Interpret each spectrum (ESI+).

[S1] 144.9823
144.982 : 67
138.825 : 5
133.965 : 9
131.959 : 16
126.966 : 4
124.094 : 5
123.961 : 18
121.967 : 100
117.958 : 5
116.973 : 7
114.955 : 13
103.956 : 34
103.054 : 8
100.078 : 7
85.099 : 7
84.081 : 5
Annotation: Likely inorganic or metal-containing ion. Retention time: 786 s.

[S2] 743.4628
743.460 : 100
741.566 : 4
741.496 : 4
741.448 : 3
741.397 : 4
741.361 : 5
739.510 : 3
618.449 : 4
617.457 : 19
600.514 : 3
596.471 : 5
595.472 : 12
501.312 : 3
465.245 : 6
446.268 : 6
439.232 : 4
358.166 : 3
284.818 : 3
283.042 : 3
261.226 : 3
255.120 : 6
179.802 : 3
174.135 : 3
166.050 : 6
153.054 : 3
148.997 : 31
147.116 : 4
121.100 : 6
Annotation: Tentative composition C41H69NaO8P+. Retention time: 787 s.
Candidates for C41H69O8P [M+Na]+, with the chance of each: CCC=CCC=CCC=CCC=CCCCCC(=O)OC(COC(=O)CCCCCCCC=CCC=CCCCCC)COP(=O)(O)OCC 0.06 | CCC=CCC=CCC=CCC=CCCCCCCC(=O)OC(COC(=O)CCCCCCCC=CCC=CCCC)COP(=O)(O)OCC 0.06 | CCC=CCC=CCC=CCCCCCCCCCC(=O)OC(COC(=O)CCCCCC=CCC=CCC=CCC)COP(=O)(O)OCC 0.05 | CCC=CCC=CCC=CCCCCCCCC(=O)OCC(COP(=O)(O)OCC)OC(=O)CCCCCCCC=CCC=CCC=CCC 0.05 | CCC=CCC=CCC=CCC=CCC=CCCCCCC(=O)OC(COC(=O)CCCCCCCC=CCCCC)COP(=O)(O)OCC 0.05 | something else 0.73
Peaks: 121.100: C9H13+ | 147.116: C11H15+ | 148.997: C2H7NaO4P+ | 153.054: C8H9O3+ | 255.120: C11H20NaO5+ | 358.166: C19H28NaO3P+• | 600.514: C39H68O4+• | 743.460: C41H69NaO8P+ (precursor)

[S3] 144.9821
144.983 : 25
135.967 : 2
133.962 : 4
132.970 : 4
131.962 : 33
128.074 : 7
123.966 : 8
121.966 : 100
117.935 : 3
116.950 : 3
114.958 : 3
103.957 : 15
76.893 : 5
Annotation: Likely inorganic or metal-containing ion. Retention time: 787 s.

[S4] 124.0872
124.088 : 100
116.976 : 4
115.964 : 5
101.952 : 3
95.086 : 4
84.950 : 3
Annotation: Tentative composition C6H10N3+. Retention time: 787 s.

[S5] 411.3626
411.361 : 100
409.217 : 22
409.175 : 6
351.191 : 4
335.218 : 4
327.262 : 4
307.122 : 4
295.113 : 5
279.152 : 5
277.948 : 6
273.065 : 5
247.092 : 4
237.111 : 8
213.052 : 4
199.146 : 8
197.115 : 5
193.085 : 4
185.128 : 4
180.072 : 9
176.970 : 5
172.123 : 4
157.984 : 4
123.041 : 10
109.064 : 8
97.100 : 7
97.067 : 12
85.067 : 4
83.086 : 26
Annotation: Tentative composition C29H47O+. Retention time: 788 s.

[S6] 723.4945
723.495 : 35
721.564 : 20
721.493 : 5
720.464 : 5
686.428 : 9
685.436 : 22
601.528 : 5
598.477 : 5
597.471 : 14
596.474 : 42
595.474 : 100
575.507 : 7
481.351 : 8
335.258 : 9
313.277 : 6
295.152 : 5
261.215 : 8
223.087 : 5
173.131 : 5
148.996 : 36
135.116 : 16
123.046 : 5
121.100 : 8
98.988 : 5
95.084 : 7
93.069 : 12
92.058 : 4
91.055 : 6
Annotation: Tentatively the lipid PA 38:5 (C41H71O8P, [M+H]+). Retention time: 788 s.
Peaks: 91.055: C7H7+ | 93.069: C7H9+ | 135.116: C10H15+ | 335.258: C21H35O3+ | 595.474: C39H63O4+ loss of C2H9O4P | 723.495: C41H72O8P+ (precursor)

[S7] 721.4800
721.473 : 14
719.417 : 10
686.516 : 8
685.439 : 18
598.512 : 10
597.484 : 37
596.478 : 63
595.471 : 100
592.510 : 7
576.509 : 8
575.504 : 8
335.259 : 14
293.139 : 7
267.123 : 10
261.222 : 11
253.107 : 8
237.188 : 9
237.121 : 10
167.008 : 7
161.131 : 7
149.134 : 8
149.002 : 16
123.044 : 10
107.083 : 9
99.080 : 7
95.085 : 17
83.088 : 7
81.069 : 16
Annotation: C41H70O8P+; most likely C41H69O8P as [M+H]+. No structure assigned. Class: Glycerophospholipids. Retention time: 789 s.
Candidates for C41H69O8P [M+H]+, with the chance of each: CCC=CCC=CCC=CCCCCCCCCCC(=O)OC(COC(=O)CCCCCC=CCC=CCC=CCC)COP(=O)(O)OCC 0.14 | CCC=CCC=CCC=CCCCCCCCC(=O)OCC(COP(=O)(O)OCC)OC(=O)CCCCCCCC=CCC=CCC=CCC 0.13 | CCC=CCC=CCC=CCC=CCCCCCCC(=O)OC(COC(=O)CCCCCCCC=CCC=CCCC)COP(=O)(O)OCC 0.12 | CCC=CCC=CCC=CCC=CCC=CCCCCCC(=O)OC(COC(=O)CCCCCCCC=CCCCC)COP(=O)(O)OCC 0.10 | CCC=CCC=CCC=CCC=CCCCCC(=O)OC(COC(=O)CCCCCCCC=CCC=CCCCCC)COP(=O)(O)OCC 0.08 | something else 0.43
Peaks: 81.069: C6H9+ | 95.085: C7H11+ | 99.080: C6H11O+ | 123.044: C7H7O2+ | 253.107: C13H17O5+ | 261.222: C18H29O+ | 267.123: C14H19O5+ | 293.139: C16H21O5+ | 335.259: C21H35O3+ | 575.504: C37H67O4+ loss of C4H3O4P | 596.478: C39H64O4+• | 721.473: C41H70O8P+ (precursor)

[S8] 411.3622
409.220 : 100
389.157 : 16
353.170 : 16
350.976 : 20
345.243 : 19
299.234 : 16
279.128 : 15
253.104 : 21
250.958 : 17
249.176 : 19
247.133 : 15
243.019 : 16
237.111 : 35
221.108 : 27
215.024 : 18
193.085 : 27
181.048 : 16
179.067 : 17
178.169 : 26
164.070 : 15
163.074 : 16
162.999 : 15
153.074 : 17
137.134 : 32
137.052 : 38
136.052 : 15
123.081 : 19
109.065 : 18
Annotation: Tentative composition C29H47O+. This scan alone may not settle the call. Much of the strong signal is not assigned to this ion. Retention time: 790 s.

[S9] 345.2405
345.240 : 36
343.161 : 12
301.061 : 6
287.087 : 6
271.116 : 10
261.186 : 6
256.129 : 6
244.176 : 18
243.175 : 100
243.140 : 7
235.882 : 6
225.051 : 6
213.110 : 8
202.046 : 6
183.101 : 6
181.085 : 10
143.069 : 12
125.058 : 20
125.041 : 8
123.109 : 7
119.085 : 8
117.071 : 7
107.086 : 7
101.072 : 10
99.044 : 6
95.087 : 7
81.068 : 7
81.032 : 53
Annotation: Tentative composition C20H34NaO3+. Retention time: 791 s.
Peaks: 81.032: C3H6NaO+ | 99.044: C5H7O2+ | 107.086: C8H11+ | 117.071: C9H9+ | 119.085: C9H11+ | 125.058: C5H10NaO2+ | 143.069: C5H12NaO3+ | 183.101: C10H15O3+ loss of C10H19Na | 243.175: C17H23O+ loss of C3H11NaO2 | 261.186: C17H25O2+ loss of C3H9NaO | 345.240: C20H34NaO3+ (precursor)

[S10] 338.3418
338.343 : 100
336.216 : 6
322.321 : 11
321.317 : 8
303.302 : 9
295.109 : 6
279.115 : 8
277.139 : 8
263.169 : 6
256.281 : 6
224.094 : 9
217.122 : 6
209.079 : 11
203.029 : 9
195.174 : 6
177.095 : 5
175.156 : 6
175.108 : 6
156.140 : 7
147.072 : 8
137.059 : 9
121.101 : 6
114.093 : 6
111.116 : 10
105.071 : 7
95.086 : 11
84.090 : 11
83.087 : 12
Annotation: Tentative composition C22H44NO+. This scan alone may not settle the call. Retention time: 791 s.

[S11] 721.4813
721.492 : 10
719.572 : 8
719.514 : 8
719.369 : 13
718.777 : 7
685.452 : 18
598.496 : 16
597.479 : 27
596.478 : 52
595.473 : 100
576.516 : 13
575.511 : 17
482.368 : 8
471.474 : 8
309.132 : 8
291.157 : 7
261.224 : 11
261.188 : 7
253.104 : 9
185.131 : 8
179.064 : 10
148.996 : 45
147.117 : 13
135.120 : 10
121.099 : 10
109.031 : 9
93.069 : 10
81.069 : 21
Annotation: Tentatively CCC=CCC=CCC=CCCCCCCCC(=O)OCC(COP(=O)(O)OCC)OC(=O)CCCCCCCC=CCC=CCC=CCC or a related isomer (C41H69O8P, [M+H]+). Class: Glycerophospholipids. Retention time: 791 s.
Candidates for C41H69O8P [M+H]+, with the chance of each: CCC=CCC=CCC=CCCCCCCCCCC(=O)OC(COC(=O)CCCCCC=CCC=CCC=CCC)COP(=O)(O)OCC 0.15 | CCC=CCC=CCC=CCCCCCCCC(=O)OCC(COP(=O)(O)OCC)OC(=O)CCCCCCCC=CCC=CCC=CCC 0.14 | CCC=CCC=CCC=CCC=CCCCCC(=O)OC(COC(=O)CCCCCCCC=CCC=CCCCCC)COP(=O)(O)OCC 0.09 | CCC=CCC=CCC=CCC=CCCCCCCC(=O)OC(COC(=O)CCCCCCCC=CCC=CCCC)COP(=O)(O)OCC 0.08 | CCC=CCC=CCC=CCC=CCC=CCCCCCC(=O)OC(COC(=O)CCCCCCCC=CCCCC)COP(=O)(O)OCC 0.06 | something else 0.48
Peaks: 81.069: C6H9+ | 93.069: C7H9+ | 147.117: C11H15+ | 596.478: C39H64O4+• | 598.496: C39H66O4+•

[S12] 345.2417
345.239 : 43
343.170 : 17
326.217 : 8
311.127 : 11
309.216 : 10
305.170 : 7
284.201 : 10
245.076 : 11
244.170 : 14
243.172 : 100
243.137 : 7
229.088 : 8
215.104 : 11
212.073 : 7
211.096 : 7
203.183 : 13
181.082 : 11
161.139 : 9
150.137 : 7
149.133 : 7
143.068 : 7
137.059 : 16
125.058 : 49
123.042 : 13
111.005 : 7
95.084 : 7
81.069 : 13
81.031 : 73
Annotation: Tentative composition C20H34NaO3+. This scan alone may not settle the call. Retention time: 792 s.
Peaks: 81.031: C3H6NaO+ | 81.069: C6H9+ | 111.005: C3H4NaO3+ | 123.042: C5H8NaO2+ | 125.058: C5H10NaO2+ | 137.059: C8H9O2+ | 143.068: C5H12NaO3+ | 149.133: C11H17+ loss of C9H17NaO3 | 215.104: C12H16NaO2+ loss of C8H18O | 243.137: C14H20NaO2+ loss of C6H14O | 243.172: C15H24NaO+ loss of C5H10O2 | 345.239: C20H34NaO3+ (precursor)

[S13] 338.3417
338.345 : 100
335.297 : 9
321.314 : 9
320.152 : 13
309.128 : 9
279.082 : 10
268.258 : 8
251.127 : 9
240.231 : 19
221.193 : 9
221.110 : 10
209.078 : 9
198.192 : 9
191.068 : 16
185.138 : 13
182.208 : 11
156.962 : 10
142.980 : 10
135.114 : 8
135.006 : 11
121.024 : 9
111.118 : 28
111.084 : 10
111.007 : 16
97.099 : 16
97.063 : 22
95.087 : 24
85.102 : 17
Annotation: Low-mass fragments fit 111.007 C5H3O3+. Retention time: 792 s.

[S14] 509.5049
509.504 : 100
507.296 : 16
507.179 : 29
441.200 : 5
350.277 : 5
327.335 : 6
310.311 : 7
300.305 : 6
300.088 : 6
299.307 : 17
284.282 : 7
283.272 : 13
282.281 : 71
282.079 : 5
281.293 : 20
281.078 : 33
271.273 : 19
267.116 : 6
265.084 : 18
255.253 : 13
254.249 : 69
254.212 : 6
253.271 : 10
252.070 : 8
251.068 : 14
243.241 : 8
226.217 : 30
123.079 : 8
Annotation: Tentative composition C32H65N2O2+. This scan alone may not settle the call. Retention time: 792 s.

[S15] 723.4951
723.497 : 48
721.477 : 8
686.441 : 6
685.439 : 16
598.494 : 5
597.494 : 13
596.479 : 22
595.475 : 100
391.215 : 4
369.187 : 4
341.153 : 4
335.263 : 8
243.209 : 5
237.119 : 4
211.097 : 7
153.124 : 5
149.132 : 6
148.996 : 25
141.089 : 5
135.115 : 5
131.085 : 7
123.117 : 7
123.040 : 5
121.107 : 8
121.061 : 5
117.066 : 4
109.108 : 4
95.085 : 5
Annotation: Tentative composition C41H72O8P+. Class: Glycerophospholipids. Retention time: 793 s.
Peaks: 95.085: C7H11+ | 123.117: C9H15+ | 131.085: C10H11+ | 149.132: C11H17+ | 211.097: C11H15O4+ | 243.209: C18H27+ | 341.153: C24H21O2+ | 595.475: C39H63O4+ loss of C2H9O4P | 723.497: C41H72O8P+ (precursor)

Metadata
Species: Citrus sinensis
Mass spectrometer: maXis 4G
Preparation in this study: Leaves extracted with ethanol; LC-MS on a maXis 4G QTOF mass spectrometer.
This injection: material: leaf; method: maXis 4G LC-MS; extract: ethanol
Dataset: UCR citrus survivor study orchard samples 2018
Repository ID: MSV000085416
